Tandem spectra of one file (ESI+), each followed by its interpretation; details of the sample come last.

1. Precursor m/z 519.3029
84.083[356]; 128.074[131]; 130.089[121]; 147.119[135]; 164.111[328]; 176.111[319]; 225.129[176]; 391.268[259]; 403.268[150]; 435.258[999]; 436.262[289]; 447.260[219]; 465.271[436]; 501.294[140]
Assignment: Precursor loses H2O to 501.294, 3 H2O to 465.271. No formula scored well. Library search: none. Elutes at 4.1 min.

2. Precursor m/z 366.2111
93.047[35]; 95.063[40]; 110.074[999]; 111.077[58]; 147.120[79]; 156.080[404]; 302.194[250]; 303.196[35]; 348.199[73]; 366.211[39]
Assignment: Precursor loses CH2O2 + H2O to 302.194. Formula candidates: C20H32NO3S+, score 0.69. If C20H32NO3S+: assigned ions: 348.199 C20H30NO2S+, 302.194 C19H28NS+, 156.080 C11H10N+, 147.120 C8H19S+. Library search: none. Elutes at 4.1 min.

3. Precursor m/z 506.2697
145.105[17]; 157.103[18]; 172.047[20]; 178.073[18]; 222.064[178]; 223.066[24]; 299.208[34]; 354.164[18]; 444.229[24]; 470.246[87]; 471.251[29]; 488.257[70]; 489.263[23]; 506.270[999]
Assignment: Precursor loses H2O to 488.257, 2 H2O to 470.246. Formula candidates: C26H40N3O5S+, score 0.17. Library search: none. Elutes at 4.1 min.

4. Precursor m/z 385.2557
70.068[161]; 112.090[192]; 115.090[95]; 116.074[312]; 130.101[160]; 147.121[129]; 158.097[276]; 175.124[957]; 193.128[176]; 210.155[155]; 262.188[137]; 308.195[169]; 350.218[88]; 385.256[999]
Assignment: Ion C17H33N6O4+, likely [M+H]+ of C17H32N6O4; structure open. (p = 0.78). Elutes at 4.2 min.
Assigned peaks: 385.256: C17H33N6O4+ (precursor); 350.218: C17H28N5O3+ loss of H2O + NH3; 308.195: C16H26N3O3+ loss of CH7N3O; 262.188: C10H24N5O3+; 210.155: C6H20N5O3+; 193.128: C6H17N4O3+; 175.124: C11H15N2+; 158.097: C11H12N+

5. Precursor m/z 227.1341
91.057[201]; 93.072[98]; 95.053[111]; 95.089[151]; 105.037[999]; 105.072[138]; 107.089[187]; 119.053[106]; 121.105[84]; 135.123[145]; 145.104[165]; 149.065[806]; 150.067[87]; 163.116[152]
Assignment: Precursor loses CH2O2 + H2O to 163.116. No formula scored well. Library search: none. Elutes at 4.2 min.

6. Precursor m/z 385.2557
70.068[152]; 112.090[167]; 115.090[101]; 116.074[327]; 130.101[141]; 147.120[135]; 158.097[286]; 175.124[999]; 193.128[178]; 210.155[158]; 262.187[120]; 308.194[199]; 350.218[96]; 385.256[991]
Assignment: Ion C17H33N6O4+, likely [M+H]+ of C17H32N6O4; structure open. (p = 0.78). Elutes at 4.2 min.
Assigned peaks: 385.256: C17H33N6O4+ (precursor); 350.218: C17H28N5O3+ loss of H2O + NH3; 308.194: C16H26N3O3+ loss of CH7N3O; 262.187: C10H24N5O3+; 210.155: C6H20N5O3+; 193.128: C6H17N4O3+; 175.124: C11H15N2+; 158.097: C11H12N+

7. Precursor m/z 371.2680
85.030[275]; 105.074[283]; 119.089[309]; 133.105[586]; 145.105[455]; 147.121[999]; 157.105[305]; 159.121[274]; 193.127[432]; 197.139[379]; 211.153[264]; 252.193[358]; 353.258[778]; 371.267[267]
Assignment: Precursor loses H2O to 353.258. Small ions: 85.030 C4H5O2+. No formula scored well. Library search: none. Elutes at 4.2 min.

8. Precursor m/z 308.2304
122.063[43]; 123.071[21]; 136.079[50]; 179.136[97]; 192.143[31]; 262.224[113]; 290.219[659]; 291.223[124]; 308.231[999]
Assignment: Precursor loses H2O to 290.219, CH2O2 to 262.224. No formula scored well. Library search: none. Elutes at 4.2 min.

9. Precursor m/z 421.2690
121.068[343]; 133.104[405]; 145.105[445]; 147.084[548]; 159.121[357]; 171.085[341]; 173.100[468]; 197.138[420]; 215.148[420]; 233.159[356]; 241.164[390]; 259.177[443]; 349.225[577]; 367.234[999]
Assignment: Precursor loses 3 H2O to 367.234. No formula scored well. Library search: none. Elutes at 4.3 min.

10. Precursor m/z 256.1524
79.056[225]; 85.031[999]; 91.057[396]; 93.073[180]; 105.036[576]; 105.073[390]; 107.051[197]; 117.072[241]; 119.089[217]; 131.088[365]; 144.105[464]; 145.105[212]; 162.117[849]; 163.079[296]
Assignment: Ion formula probably C13H22NO4+. This scan alone may not settle the call. Much of the strong signal is not assigned to this ion. Elutes at 4.4 min.

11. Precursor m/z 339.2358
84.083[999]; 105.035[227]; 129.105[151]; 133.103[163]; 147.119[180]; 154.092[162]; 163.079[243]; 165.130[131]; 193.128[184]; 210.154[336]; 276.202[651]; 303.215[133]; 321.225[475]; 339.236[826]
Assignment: Precursor loses H2O to 321.225, 2 H2O to 303.215. No formula scored well. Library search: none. Elutes at 4.5 min.

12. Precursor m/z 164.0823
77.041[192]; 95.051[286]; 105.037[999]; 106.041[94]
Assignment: Ion formula probably C8H10N3O+. Much of the strong signal is not assigned to this ion. Elutes at 4.5 min.

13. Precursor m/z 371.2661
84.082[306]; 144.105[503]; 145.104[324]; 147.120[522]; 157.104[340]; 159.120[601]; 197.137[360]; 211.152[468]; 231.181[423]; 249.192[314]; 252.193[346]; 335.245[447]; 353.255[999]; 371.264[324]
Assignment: Precursor loses H2O to 353.255, 2 H2O to 335.245. Small ions: 84.082 C5H10N+. Possible markers: 84.082 (lysine or pipecolate immonium). No formula scored well. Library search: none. Elutes at 4.5 min.

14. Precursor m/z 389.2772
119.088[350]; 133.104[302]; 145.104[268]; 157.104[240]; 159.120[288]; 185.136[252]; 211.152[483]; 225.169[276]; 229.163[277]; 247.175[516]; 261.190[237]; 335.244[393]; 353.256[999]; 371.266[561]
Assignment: Precursor loses H2O to 371.266, 2 H2O to 353.256, 3 H2O to 335.244. No formula scored well. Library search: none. Elutes at 4.6 min.

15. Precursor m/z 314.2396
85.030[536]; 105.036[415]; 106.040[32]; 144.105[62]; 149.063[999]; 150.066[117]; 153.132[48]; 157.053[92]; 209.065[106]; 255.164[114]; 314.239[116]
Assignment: Composition C18H33O4+; not identified further. What was isolated is the M+1 isotope of that ion. Elutes at 4.6 min.

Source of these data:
Organism or sample type: Homo sapiens
Mass spectrometer: maXis
Preparation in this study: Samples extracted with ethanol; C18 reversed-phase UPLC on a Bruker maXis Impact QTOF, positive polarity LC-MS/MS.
Method: C18 RP-UPLC maXis Impact positive mode
Clinical group: healthy late preterm infant
Material: feces
Accession: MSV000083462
